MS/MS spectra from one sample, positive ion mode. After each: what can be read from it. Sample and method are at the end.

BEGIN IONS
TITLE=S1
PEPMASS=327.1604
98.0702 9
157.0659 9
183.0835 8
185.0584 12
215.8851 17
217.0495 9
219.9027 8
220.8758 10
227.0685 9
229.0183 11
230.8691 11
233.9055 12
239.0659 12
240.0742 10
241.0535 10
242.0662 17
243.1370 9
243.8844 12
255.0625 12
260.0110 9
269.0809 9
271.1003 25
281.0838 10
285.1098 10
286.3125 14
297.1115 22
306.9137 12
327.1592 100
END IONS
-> Ion formula probably C20H23O4+. This scan alone may not settle the call. Some main peaks are unassigned, so the spectrum may be mixed. Eluted at 646 s.

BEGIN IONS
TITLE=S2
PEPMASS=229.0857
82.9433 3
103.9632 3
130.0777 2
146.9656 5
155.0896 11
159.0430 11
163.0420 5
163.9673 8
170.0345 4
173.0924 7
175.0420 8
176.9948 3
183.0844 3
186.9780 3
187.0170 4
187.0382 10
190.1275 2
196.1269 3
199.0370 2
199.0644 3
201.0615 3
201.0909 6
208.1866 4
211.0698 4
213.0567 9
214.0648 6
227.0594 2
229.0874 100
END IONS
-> C14H13O3+; most likely C14H12O3 as [M+H]+. No structure assigned. Eluted at 652 s.

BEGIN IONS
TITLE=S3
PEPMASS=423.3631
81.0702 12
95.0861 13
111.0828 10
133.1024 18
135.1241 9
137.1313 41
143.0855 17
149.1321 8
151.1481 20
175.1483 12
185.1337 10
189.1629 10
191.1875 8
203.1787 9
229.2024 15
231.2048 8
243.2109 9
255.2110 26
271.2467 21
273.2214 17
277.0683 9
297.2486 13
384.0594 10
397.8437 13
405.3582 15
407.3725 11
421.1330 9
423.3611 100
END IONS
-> Ion formula probably C30H47O+. Eluted at 658 s.

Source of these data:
Organism: Citrus sinensis
Acquired on: maXis 4G
Preparation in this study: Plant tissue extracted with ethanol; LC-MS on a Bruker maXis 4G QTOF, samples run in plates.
Sample: material: Leaf; genotype: rootstock: Sour Orange; strain: Parson Brown; hlb disease rating: 2; health: Survivor
Study: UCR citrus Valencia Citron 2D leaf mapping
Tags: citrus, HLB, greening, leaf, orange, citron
